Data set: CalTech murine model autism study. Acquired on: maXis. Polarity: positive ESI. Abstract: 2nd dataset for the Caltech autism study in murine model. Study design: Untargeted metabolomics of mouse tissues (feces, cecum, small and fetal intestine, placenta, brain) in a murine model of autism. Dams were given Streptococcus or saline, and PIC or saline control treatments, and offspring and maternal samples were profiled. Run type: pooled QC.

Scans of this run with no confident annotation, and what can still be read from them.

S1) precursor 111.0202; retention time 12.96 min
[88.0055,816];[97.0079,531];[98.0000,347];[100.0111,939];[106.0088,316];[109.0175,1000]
Ion formula probably C2H8O3P+. A better scan would help confirm this. Some main peaks are unassigned, so the spectrum may be mixed.

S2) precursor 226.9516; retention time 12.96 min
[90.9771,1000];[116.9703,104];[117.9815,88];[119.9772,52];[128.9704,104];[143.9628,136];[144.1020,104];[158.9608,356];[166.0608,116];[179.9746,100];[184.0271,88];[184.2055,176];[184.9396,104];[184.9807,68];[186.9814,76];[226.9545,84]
Reads as salt cluster ion (C3H3O6Na4+).

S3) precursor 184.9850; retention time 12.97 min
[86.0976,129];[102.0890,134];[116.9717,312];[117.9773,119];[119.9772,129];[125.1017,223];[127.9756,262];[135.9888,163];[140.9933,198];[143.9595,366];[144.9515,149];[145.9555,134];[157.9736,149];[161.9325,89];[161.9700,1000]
Likely inorganic or metal-containing ion. A better scan would help confirm this.

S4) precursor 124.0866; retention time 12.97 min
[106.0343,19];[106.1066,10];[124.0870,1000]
Ion formula probably C6H10N3+. A better scan would help confirm this.

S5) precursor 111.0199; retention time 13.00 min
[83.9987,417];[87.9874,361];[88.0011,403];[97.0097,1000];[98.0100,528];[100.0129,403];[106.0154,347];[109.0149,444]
Ion formula probably C2H8O3P+. A better scan would help confirm this. Some main peaks are unassigned, so the spectrum may be mixed.

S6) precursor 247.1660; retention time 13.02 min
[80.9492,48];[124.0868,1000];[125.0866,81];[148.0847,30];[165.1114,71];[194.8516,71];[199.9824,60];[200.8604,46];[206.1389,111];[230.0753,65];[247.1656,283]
Ion formula probably C12H19N6+. A better scan would help confirm this.
Peak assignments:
  m/z 247.1656 C12H19N6+ precursor
  m/z 206.1389 C10H16N5+ (C2H3N lost)
  m/z 124.0868 C6H10N3+

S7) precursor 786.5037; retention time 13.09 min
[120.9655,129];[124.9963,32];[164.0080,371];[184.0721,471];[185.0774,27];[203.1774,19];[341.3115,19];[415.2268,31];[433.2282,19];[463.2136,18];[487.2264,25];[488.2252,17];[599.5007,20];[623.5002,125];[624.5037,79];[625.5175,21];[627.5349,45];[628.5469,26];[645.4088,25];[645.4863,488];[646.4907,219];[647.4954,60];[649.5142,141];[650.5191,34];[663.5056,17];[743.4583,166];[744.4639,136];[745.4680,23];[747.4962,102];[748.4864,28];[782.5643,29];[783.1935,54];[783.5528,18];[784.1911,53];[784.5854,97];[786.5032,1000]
The ion is C43H74NNaO8P+.
Peak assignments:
  m/z 786.5032 C43H74NNaO8P+ precursor
  m/z 743.4583 C41H69NaO8P+ (C2H5N lost)
  m/z 649.5142 C41H70NaO4+
  m/z 645.4088 C41H58O4P+
  m/z 164.0080 C2H8NNaO4P+

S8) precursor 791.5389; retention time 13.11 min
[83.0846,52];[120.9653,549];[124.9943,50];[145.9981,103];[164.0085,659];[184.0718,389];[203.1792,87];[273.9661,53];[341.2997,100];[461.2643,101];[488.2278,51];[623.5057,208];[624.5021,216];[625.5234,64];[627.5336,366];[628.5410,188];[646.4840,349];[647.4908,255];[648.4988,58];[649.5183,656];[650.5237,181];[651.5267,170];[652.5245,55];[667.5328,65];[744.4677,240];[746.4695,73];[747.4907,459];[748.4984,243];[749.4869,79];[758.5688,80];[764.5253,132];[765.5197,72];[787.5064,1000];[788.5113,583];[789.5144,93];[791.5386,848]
Ion formula probably C45H77NO8P+. The selected precursor is its M+1 isotope peak.

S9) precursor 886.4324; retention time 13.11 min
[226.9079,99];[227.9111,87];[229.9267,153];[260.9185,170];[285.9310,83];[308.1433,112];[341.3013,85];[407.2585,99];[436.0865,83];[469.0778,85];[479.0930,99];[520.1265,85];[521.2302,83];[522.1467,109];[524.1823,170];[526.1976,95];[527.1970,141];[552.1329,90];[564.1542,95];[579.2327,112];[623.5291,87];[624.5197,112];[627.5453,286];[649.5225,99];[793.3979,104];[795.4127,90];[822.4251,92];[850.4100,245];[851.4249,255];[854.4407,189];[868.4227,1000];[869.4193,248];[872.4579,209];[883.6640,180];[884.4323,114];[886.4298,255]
Losses from the precursor: H2O to 868.4227, 2 H2O to 850.4100. No formula scored well. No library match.

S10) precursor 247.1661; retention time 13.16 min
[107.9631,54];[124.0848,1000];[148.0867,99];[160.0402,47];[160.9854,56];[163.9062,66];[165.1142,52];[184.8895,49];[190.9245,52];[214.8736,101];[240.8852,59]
Ion formula probably C12H19N6+. A better scan would help confirm this. Some main peaks are unassigned, so the spectrum may be mixed.

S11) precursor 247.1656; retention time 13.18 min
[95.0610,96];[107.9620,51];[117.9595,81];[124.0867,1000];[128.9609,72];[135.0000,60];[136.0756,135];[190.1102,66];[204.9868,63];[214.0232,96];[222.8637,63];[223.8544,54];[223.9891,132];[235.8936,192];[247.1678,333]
Ion formula probably C12H19N6+. A better scan would help confirm this.
Peak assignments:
  m/z 247.1678 C12H19N6+ precursor
  m/z 124.0867 C6H10N3+
  m/z 95.0610 C5H7N2+

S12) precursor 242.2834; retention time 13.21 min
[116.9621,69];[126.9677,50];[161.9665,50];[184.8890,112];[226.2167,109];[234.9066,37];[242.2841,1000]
Ion formula probably C16H36N+.

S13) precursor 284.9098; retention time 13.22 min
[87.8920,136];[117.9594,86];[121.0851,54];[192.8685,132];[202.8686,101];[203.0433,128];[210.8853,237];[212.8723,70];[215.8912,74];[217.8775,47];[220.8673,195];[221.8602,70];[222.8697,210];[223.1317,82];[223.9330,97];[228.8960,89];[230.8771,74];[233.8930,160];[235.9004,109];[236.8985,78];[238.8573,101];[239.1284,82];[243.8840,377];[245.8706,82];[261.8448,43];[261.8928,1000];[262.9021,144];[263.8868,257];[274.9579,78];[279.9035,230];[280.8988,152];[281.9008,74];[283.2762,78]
Likely inorganic or metal-containing ion. A better scan would help confirm this.

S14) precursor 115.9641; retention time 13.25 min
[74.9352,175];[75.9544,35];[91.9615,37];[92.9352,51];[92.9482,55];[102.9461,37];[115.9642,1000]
Likely inorganic or metal-containing ion. A better scan would help confirm this.

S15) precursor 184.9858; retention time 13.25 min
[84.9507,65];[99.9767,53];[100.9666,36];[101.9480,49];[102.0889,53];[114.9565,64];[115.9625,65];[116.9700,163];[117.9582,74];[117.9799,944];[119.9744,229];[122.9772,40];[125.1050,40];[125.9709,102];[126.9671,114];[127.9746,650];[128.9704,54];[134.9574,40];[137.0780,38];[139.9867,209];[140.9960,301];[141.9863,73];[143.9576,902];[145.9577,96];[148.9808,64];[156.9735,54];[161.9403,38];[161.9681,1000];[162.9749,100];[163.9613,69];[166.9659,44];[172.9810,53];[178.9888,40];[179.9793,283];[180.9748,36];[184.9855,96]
Likely inorganic or metal-containing ion.

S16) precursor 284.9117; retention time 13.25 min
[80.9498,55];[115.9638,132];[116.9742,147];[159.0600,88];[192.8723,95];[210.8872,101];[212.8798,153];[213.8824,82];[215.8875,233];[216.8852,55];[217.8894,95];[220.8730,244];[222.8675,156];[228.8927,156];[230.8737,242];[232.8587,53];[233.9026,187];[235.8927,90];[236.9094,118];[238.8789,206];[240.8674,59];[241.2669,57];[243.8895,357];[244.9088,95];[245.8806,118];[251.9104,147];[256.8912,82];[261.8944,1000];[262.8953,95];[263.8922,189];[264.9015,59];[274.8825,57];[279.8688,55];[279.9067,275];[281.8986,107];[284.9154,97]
Likely inorganic or metal-containing ion. A better scan would help confirm this.
